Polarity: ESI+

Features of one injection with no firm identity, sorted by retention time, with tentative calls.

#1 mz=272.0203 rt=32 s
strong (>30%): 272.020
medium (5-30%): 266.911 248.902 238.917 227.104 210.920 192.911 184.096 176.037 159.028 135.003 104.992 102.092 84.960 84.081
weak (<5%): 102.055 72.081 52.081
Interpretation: Not annotated.

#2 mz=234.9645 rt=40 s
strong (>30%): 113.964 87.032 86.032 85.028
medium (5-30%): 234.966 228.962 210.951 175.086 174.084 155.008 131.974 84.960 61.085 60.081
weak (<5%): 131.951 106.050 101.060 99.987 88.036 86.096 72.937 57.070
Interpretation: Neutral losses: SO3 to 155.008.

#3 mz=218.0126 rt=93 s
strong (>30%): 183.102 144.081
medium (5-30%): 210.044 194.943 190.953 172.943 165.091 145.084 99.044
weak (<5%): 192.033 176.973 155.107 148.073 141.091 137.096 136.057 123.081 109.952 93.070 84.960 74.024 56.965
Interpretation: Fragments with one fitting formula: 99.044 C5H7O2+.

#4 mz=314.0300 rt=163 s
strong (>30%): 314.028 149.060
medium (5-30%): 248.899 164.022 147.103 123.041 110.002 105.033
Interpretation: Likely inorganic or metal-containing ion. A better scan would help confirm this. (p = 0.78)

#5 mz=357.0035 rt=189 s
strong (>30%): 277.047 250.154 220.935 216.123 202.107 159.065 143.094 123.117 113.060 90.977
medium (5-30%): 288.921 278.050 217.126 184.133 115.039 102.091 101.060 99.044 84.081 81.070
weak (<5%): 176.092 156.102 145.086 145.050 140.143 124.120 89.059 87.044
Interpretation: Neutral losses: SO3 to 277.047. Fragments with one fitting formula: 123.117 C9H15+, 115.039 C5H7O3+, 113.060 C6H9O2+, 102.091 C5H12NO+, 101.060 C5H9O2+, 99.044 C5H7O2+, 84.081 C5H10N+, 81.070 C6H9+. Possible markers: 84.081 (lysine or pipecolate immonium).

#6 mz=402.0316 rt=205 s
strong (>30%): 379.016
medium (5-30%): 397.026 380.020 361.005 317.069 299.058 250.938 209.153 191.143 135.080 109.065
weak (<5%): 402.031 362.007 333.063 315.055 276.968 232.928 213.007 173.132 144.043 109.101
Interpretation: Fragments with one fitting formula: 135.080 C9H11O+, 109.065 C7H9O+.

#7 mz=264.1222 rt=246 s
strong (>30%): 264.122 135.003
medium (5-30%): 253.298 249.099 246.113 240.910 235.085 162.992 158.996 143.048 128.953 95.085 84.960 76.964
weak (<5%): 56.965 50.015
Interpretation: Neutral losses: H2O to 246.113. Fragments with one fitting formula: 95.085 C7H11+.

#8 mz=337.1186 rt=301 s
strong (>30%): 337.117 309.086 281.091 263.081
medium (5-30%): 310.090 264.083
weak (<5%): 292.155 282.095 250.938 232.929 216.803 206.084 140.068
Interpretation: Ranked ion formulas (unconfirmed): C19H17N2O4+ 0.46.

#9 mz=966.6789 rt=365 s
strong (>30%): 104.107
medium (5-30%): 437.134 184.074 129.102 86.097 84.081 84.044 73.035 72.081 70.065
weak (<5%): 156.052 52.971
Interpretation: Fragments with one fitting formula: 129.102 C6H13N2O+, 104.107 C5H14NO+, 86.097 C5H12N+, 84.081 C5H10N+, 84.044 C4H6NO+, 72.081 C4H10N+, 70.065 C4H8N+. Possible markers: 104.107 (choline).

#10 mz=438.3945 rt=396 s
strong (>30%): 438.394 [C27H52NO3+ (precursor)] 338.304 [C21H40NO2+ (C6H12O lost)] 281.247 [C18H33O2+ (C9H19NO lost)]
medium (5-30%): 330.662 298.274 [C18H36NO2+ (C9H16O lost)] 260.124 202.124 123.117 [C9H15+] 102.091 [C5H12NO+] 85.065 [C5H9O+] 62.061 [C2H8NO+] 58.983
Interpretation: Ion C27H52NO3+, likely [M+H]+ of C27H51NO3; structure open. (p = 0.78)

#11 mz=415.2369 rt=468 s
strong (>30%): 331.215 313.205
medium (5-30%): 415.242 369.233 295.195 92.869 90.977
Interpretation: Ranked ion formulas (unconfirmed): C18H41O6P2+ 0.31; C19H35N4O4S+ 0.24.

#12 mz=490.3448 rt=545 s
strong (>30%): 473.318 [C29H46O3P+ (NH3 lost)] 417.255 [C25H38O3P+ (C4H11N lost)] 361.192 [C21H30O3P+ (C8H19N lost)] 305.128
medium (5-30%): 474.323 289.150 249.067 [C13H14O3P+] 215.954 172.887 149.060
weak (<5%): 51.998
Interpretation: Best ion formula, uncertain: C29H49NO3P+. (p = 0.78).
Possible structures for C29H45O3P [M+NH4]+ (probability): bis(2,4-ditert-butylphenyl) methyl phosphite, COP(Oc1ccc(C(C)(C)C)cc1C(C)(C)C)Oc1ccc(C(C)(C)C)cc1C(C)(C)C 0.30 | CC(C)(C)c1ccc(OP(C)(=O)Oc2ccc(C(C)(C)C)cc2C(C)(C)C)c(C(C)(C)C)c1 0.11 | other 0.59

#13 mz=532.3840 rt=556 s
strong (>30%): 213.112 [C11H17O4+] 157.013 [C6H5O5+] 129.018 [C5H5O4+] 85.101 [C6H13+] 71.049 [C4H7O+]
medium (5-30%): 447.349 329.160 315.216 [C17H31O5+] 245.065 [C10H13O7+] 241.107 [C12H17O5+] 139.002 89.060
weak (<5%): 524.228 425.155 385.712 316.219 175.025 130.022 111.007 59.943 57.070 56.011
Interpretation: Tentatively Butyryl trihexyl citrate, CCCCCCOC(=O)CC(CC(=O)OCCCCCC)(OC(=O)CCC)C(=O)OCCCCCC (C28H50O8, [M+NH4]+). Likely class: Carboxylic acids and derivatives. (p = 0.69).
Possible structures for C28H50O8 [M+NH4]+ (probability): Butyryl trihexyl citrate, CCCCCCOC(=O)CC(CC(=O)OCCCCCC)(OC(=O)CCC)C(=O)OCCCCCC 0.69 | CCCCCCOC(=O)CC(O)(CC(=O)OCC(CCCC)C(=O)CCC)C(=O)OCCCCCC 0.06 | CCCCCCOC(=O)CC(CC(=O)OC(=O)CCC)(OCCCCCC)C(=O)OCCCCCC 0.03 | other 0.22

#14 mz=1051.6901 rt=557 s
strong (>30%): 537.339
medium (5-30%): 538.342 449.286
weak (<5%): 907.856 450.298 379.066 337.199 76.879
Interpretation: Composition C56H100NaO16+; not identified further. Much of the strong signal is not assigned to this ion.
